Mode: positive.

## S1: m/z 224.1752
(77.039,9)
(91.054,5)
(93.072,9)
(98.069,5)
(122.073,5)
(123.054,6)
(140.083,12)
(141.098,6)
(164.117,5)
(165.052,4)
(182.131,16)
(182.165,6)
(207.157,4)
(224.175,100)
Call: Precursor loses C2H2O to 182.165. By mass alone: 91.054 C7H7+, 77.039 C6H5+. Possible markers: 91.054 (benzyl or tropylium). Observed at 18.2 min.

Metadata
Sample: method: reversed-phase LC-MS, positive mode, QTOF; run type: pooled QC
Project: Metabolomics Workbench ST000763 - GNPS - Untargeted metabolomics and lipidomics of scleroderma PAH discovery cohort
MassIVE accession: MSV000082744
